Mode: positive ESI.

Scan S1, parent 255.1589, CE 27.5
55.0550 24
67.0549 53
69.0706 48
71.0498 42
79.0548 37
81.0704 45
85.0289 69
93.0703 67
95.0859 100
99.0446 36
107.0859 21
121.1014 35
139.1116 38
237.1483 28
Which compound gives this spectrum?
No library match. Candidate ion formulas, none certain: C14H23O4+, score 0.90. Assuming C14H23O4+: fragment formulas: 237.1483 C14H21O3+, 139.1116 C9H15O+, 121.1014 C9H13+, 107.0859 C8H11+, 99.0446 C5H7O2+, 95.0859 C7H11+, 93.0703 C7H9+, 85.0289 C4H5O2+, 81.0704 C6H9+, 79.0548 C6H7+, 71.0498 C4H7O+, 69.0706 C5H9+, 67.0549 C5H7+, 55.0550 C4H7+. Losses from the precursor: H2O to 237.1483.

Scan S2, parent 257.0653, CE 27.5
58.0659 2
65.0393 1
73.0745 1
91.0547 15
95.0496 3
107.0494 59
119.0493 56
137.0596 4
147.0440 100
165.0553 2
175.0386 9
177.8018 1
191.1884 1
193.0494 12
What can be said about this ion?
[M+H]+ of C11H12O7, probably Piscidic Acid, O=C(O)C(O)C(O)(Cc1ccc(O)cc1)C(=O)O. Likely class: Phenylpropanoic acids.
Assigned peaks: 193.0494 C10H9O4+; 175.0386 C10H7O3+; 147.0440 C9H7O2+; 119.0493 C8H7O+; 107.0494 C7H7O+ hydroxybenzyl; 91.0547 C7H7+ benzyl/tropylium
Chance of each structure for C11H12O7 [M+H]+: 0.71 Piscidic Acid, O=C(O)C(O)C(O)(Cc1ccc(O)cc1)C(=O)O; 0.29 not listed

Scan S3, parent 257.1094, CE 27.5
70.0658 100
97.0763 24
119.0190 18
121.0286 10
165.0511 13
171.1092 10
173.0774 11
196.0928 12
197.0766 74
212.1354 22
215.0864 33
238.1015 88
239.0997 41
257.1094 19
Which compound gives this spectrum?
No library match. No formula scored well. Losses from the precursor: H2O to 239.0997, C3H2O3 to 171.1092. By mass alone: 97.0763 C5H9N2+.

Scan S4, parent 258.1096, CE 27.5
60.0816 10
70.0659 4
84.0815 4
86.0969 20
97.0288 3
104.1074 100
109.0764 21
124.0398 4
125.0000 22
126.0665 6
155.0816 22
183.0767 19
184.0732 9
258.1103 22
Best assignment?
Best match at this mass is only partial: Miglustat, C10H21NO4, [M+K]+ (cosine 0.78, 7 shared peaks). Candidate ion formulas, none certain: C8H21NO6P+, score 0.09. Losses from the precursor: C2H5NO2 to 183.0767. By mass alone: 155.0816 C7H11N2O2+, 126.0665 C5H8N3O+, 109.0764 C6H9N2+, 104.1074 C5H14NO+, 86.0969 C5H12N+.

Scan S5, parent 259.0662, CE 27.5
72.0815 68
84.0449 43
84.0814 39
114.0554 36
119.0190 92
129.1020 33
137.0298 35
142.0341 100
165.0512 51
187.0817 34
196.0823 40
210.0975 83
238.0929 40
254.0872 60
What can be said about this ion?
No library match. No formula scored well.

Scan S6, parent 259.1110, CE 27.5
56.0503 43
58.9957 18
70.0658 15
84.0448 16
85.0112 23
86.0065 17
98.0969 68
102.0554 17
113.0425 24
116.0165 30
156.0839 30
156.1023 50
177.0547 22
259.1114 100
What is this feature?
C11H19N2O3S+; most likely C11H18N2O3S as [M+H]+. No structure assigned. Likely class: Carboxylic acids and derivatives.
Assigned peaks: 259.1114 C11H19N2O3S+ (precursor); 156.1023 C8H14NO2+; 156.0839 C8H14NS+; 116.0165 C4H6NOS+; 113.0425 C6H9S+; 102.0554 C4H8NO2+; 98.0969 C6H12N+; 86.0065 C3H4NS+; 85.0112 C4H5S+; 84.0448 C4H6NO+; 70.0658 C4H8N+; 58.9957 C2H3S+; 56.0503 C3H6N+

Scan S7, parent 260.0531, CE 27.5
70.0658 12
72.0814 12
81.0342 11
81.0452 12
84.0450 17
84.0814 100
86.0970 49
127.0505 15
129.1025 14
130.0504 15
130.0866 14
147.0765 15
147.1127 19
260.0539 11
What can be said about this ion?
Best ion formula, uncertain: C6H15NO8P+. This spectrum alone may not be enough to confirm it.
Assigned peaks: 260.0539 C6H15NO8P+ (precursor); 130.0866 C6H12NO2+; 130.0504 C5H8NO3+; 86.0970 C5H12N+; 84.0814 C5H10N+; 84.0450 C4H6NO+; 81.0342 C5H5O+; 72.0814 C4H10N+; 70.0658 C4H8N+
Chance of each structure for C6H14NO8P [M+H]+: 0.52 glycero-3-phosphoserine, NC(COP(=O)(O)OCC(O)CO)C(=O)O; 0.03 NC(COP(=O)(O)OC(CO)CO)C(=O)O; 0.45 not listed

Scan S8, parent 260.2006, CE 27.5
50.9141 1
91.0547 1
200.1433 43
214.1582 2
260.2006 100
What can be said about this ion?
C17H26NO+; most likely C17H25NO as [M+H]+. No structure assigned.
Assigned peaks: 260.2006 C17H26NO+ (precursor); 200.1433 C14H18N+
Chance of each structure for C17H25NO [M+H]+: 0.25 CC(C)OCC12CCCN1CC(c1ccccc1)C2; 0.07 Histrionicotoxin 259, C#CC=CC1C(O)CCCC12CCCC(CC=C)N2; 0.05 9-butyl-10-oxido-1,2,3,4,5,6,7,8-octahydroacridin-10-ium, CCCCc1c2c([n+]([O-])c3c1CCCC3)CCCC2; 0.63 not listed

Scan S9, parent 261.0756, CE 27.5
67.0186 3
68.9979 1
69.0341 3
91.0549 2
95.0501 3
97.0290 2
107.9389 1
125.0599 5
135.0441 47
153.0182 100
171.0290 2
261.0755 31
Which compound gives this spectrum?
Tentatively (4-methoxyphenyl)-(2,4,6-trihydroxyphenyl)methanone, COc1ccc(C(=O)c2c(O)cc(O)cc2O)cc1 (C14H12O5, [M+H]+). Likely class: Benzene and substituted derivatives.
Assigned peaks: 261.0755 C14H13O5+ (precursor); 153.0182 C7H5O4+; 135.0441 C8H7O2+; 125.0599 C7H9O2+
Chance of each structure for C14H12O5 [M+H]+: 0.53 (4-methoxyphenyl)-(2,4,6-trihydroxyphenyl)methanone, COc1ccc(C(=O)c2c(O)cc(O)cc2O)cc1; 0.16 (3-methoxyphenyl)-(2,4,6-trihydroxyphenyl)methanone, COc1cccc(C(=O)c2c(O)cc(O)cc2O)c1; 0.31 not listed

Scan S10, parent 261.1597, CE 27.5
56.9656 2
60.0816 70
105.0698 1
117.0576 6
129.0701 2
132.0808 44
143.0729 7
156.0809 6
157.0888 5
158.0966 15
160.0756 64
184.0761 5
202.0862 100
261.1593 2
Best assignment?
Tentatively COC(=O)C(Cc1c[nH]c2ccccc12)[N+](C)(C)C (C15H21N2O2, [M]+).
Assigned peaks: 261.1593 C15H21N2O2+ (precursor); 202.0862 C12H12NO2+; 184.0761 C12H10NO+; 160.0756 C10H10NO+; 158.0966 C11H12N+; 156.0809 C11H10N+; 132.0808 C9H10N+; 60.0816 C3H10N+
Chance of each structure for C15H21N2O2 [M]+: 0.69 COC(=O)C(Cc1c[nH]c2ccccc12)[N+](C)(C)C; 0.31 not listed

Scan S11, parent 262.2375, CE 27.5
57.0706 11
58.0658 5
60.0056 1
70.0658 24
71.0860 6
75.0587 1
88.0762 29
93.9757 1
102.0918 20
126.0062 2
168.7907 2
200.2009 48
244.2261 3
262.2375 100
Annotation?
Tentatively 2-[2-(2-hydroxyethoxy)ethyl-octylamino]ethanol, CCCCCCCCN(CCO)CCOCCO (C14H31NO3, [M+H]+). Likely class: Organonitrogen compounds.
Assigned peaks: 262.2375 C14H32NO3+ (precursor); 200.2009 C12H26NO+; 102.0918 C5H12NO+; 88.0762 C4H10NO+; 71.0860 C5H11+; 70.0658 C4H8N+; 58.0658 C3H8N+; 57.0706 C4H9+
Chance of each structure for C14H31NO3 [M+H]+: 0.70 2-[2-(2-hydroxyethoxy)ethyl-octylamino]ethanol, CCCCCCCCN(CCO)CCOCCO; 0.30 not listed

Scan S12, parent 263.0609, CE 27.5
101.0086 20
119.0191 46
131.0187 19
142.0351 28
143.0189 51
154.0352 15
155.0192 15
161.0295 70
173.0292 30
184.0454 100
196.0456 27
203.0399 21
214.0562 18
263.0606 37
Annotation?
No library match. No formula scored well. Losses from the precursor: C2H4O2 to 203.0399, C5H8O4 to 131.0187, C6H10O5 to 101.0086.

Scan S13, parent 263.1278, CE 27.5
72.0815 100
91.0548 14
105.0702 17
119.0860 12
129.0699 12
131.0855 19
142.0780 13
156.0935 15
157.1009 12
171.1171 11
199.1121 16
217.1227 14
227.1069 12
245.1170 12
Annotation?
C15H19O4+; most likely C15H18O4 as [M+H]+. No structure assigned.
Assigned peaks: 245.1170 C15H17O3+; 227.1069 C15H15O2+; 217.1227 C14H17O2+; 199.1121 C14H15O+; 171.1171 C13H15+; 157.1009 C12H13+; 156.0935 C12H12+•; 142.0780 C11H10+•; 131.0855 C10H11+; 129.0699 C10H9+; 119.0860 C9H11+; 105.0702 C8H9+; 91.0548 C7H7+

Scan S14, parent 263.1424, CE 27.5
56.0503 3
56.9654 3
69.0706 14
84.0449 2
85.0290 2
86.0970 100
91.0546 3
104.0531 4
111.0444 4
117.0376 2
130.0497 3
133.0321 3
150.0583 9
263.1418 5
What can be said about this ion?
C11H23N2O3S+; most likely C11H22N2O3S as [M+H]+. No structure assigned. Likely class: Carboxylic acids and derivatives.
Assigned peaks: 263.1418 C11H23N2O3S+ (precursor); 150.0583 C5H12NO2S+; 104.0531 C4H10NS+; 86.0970 C5H12N+; 69.0706 C5H9+
Chance of each structure for C11H22N2O3S [M+H]+: 0.17 Leu-met, CSCCC(NC(=O)C(N)CC(C)C)C(=O)O; 0.07 H-Ile-Met-OH, CCC(C)C(N)C(=O)NC(CCSC)C(=O)O; 0.76 not listed

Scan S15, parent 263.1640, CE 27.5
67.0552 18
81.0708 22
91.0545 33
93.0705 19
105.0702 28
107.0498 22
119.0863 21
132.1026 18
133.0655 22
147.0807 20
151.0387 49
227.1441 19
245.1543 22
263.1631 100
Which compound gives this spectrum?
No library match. No formula scored well. Losses from the precursor: H2O to 245.1543, 2 H2O to 227.1441. By mass alone: 151.0387 C8H7O3+, 105.0702 C8H9+, 91.0545 C7H7+.

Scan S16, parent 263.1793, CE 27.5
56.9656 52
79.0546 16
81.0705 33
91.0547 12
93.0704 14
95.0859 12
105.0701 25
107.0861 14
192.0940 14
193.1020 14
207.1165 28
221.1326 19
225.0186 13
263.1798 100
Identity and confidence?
Best ion formula, uncertain: C20H23+.
Assigned peaks: 263.1798 C20H23+ (precursor); 221.1326 C17H17+; 207.1165 C16H15+; 193.1020 C15H13+; 192.0940 C15H12+•; 107.0861 C8H11+; 105.0701 C8H9+; 95.0859 C7H11+; 93.0704 C7H9+; 91.0547 C7H7+; 81.0705 C6H9+; 79.0546 C6H7+

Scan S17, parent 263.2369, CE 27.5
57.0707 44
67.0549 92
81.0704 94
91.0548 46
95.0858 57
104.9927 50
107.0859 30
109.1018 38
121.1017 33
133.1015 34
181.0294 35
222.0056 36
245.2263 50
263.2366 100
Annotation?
Ion formula C18H31O+; adduct and structure open. Likely class: Fatty Acyls.
Assigned peaks: 263.2366 C18H31O+ (precursor); 245.2263 C18H29+; 133.1015 C10H13+; 121.1017 C9H13+; 109.1018 C8H13+; 107.0859 C8H11+; 95.0858 C7H11+; 91.0548 C7H7+; 81.0704 C6H9+; 67.0549 C5H7+; 57.0707 C4H9+

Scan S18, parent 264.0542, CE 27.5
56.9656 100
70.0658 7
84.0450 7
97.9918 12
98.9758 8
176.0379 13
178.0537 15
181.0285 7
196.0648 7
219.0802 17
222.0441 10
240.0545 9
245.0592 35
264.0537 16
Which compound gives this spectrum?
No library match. No formula scored well. Losses from the precursor: C2H2O to 222.0441, C3H2O3 to 178.0537. By mass alone: 84.0450 C4H6NO+, 70.0658 C4H8N+.

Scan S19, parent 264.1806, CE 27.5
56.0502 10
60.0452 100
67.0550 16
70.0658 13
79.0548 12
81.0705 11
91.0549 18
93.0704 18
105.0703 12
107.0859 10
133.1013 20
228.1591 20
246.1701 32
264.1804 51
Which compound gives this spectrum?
Best ion formula, uncertain: C12H26NO5+.
Assigned peaks: 264.1804 C12H26NO5+ (precursor); 246.1701 C12H24NO4+; 228.1591 C12H22NO3+; 133.1013 C10H13+; 107.0859 C8H11+; 105.0703 C8H9+; 93.0704 C7H9+; 91.0549 C7H7+; 81.0705 C6H9+; 79.0548 C6H7+; 70.0658 C4H8N+; 67.0550 C5H7+; 60.0452 C2H6NO+; 56.0502 C3H6N+
Chance of each structure for C12H25NO5 [M+H]+: 0.10 CC(O)CCC(O)CCC1NC(CO)C(O)C1O; 0.90 not listed

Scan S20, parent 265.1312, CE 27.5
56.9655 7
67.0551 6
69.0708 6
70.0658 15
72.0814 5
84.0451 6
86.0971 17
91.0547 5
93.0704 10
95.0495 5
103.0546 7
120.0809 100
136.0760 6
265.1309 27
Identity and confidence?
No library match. No formula scored well. By mass alone: 136.0760 C8H10NO+, 120.0809 C8H10N+, 103.0546 C8H7+, 95.0495 C6H7O+, 93.0704 C7H9+, 91.0547 C7H7+, 86.0971 C5H12N+.

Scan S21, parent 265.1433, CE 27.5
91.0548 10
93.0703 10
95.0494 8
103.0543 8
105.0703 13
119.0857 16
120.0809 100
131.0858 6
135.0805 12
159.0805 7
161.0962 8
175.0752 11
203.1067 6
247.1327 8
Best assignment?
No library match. No formula scored well. Losses from the precursor: C6H10O4 to 119.0857. By mass alone: 135.0805 C9H11O+, 131.0858 C10H11+, 120.0809 C8H10N+, 119.0857 C9H11+, 105.0703 C8H9+, 103.0543 C8H7+, 95.0494 C6H7O+, 93.0703 C7H9+, 91.0548 C7H7+.

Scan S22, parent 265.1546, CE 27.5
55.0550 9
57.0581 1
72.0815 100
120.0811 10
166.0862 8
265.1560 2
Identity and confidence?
[M+H]+ of C14H20N2O3; probably Valylphenylalanine, CC(C)C(N)C(=O)NC(Cc1ccccc1)C(=O)O or a near isomer. Likely class: Carboxylic acids and derivatives.
Assigned peaks: 265.1560 C14H21N2O3+ (precursor); 166.0862 C9H12NO2+; 120.0811 C8H10N+; 72.0815 C4H10N+; 55.0550 C4H7+
Chance of each structure for C14H20N2O3 [M+H]+: 0.77 Valylphenylalanine, CC(C)C(N)C(=O)NC(Cc1ccccc1)C(=O)O; 0.23 not listed

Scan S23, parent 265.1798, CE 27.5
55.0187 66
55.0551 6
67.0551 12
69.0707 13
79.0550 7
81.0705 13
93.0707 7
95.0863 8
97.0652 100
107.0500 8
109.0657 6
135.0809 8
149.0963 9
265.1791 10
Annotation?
Best ion formula, uncertain: C16H25O3+. This spectrum alone may not be enough to confirm it.
Assigned peaks: 265.1791 C16H25O3+ (precursor); 149.0963 C10H13O+; 135.0809 C9H11O+; 109.0657 C7H9O+; 107.0500 C7H7O+; 97.0652 C6H9O+; 95.0863 C7H11+; 93.0707 C7H9+; 81.0705 C6H9+; 79.0550 C6H7+; 69.0707 C5H9+; 67.0551 C5H7+; 55.0551 C4H7+; 55.0187 C3H3O+

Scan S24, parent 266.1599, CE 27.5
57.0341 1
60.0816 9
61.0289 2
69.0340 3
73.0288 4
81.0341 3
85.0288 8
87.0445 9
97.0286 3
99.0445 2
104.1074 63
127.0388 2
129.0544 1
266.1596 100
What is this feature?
[M]+ of C11H24NO6; a weak lead is C[N+](C)(C)CCOC1OC(CO)C(O)C(O)C1O or something close to it. Likely class: Organooxygen compounds.
Assigned peaks: 266.1596 C11H24NO6+ (precursor); 104.1074 C5H14NO+; 97.0286 C5H5O2+; 87.0445 C4H7O2+; 85.0288 C4H5O2+; 81.0341 C5H5O+; 73.0288 C3H5O2+; 69.0340 C4H5O+; 60.0816 C3H10N+
Chance of each structure for C11H24NO6 [M]+: 0.51 C[N+](C)(C)CCOC1OC(CO)C(O)C(O)C1O; 0.07 C[N+](C)(C)CCOCC1OC(O)C(O)C(O)C1O; 0.42 not listed

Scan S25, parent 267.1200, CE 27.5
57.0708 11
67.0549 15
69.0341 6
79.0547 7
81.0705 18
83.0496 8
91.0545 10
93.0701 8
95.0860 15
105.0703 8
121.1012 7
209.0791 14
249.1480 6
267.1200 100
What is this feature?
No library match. No formula scored well. By mass alone: 121.1012 C9H13+, 105.0703 C8H9+, 95.0860 C7H11+, 93.0701 C7H9+, 91.0545 C7H7+, 83.0496 C5H7O+, 81.0705 C6H9+, 79.0547 C6H7+, 69.0341 C4H5O+.

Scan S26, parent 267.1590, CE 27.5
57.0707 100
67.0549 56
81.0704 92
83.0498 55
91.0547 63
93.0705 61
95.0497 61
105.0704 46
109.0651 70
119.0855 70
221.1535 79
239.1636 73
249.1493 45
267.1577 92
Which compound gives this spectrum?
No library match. No formula scored well. Losses from the precursor: H2O to 249.1493, CO to 239.1636, CH2O2 to 221.1535. By mass alone: 119.0855 C9H11+, 109.0651 C7H9O+, 105.0704 C8H9+, 95.0497 C6H7O+, 93.0705 C7H9+, 91.0547 C7H7+, 81.0704 C6H9+.

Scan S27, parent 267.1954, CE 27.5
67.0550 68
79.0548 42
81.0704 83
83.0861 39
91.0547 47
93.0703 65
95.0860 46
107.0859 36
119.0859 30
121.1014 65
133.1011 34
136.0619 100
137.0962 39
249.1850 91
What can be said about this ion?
Ion formula C16H27O3+; adduct and structure open.
Assigned peaks: 249.1850 C16H25O2+; 137.0962 C9H13O+; 133.1011 C10H13+; 121.1014 C9H13+; 119.0859 C9H11+; 107.0859 C8H11+; 95.0860 C7H11+; 93.0703 C7H9+; 91.0547 C7H7+; 83.0861 C6H11+; 81.0704 C6H9+; 79.0548 C6H7+; 67.0550 C5H7+

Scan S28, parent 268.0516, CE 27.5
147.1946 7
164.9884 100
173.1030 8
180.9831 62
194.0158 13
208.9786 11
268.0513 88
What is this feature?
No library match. Candidate ion formulas, none certain: C8H15ClN3O3S+, score 0.08. Losses from the precursor: C3H9N to 208.9786.

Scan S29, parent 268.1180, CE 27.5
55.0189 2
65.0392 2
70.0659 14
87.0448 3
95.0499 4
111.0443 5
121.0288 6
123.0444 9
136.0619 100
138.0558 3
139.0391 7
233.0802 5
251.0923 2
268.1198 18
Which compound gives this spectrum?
Best ion formula, uncertain: C13H18NO5+.

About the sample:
Species named by the depositors: Ginkgo biloba
MS platform: Q Exactive
Project: Reference metabolome of Ginkgo biloba, several tissues, redundant spectra removed
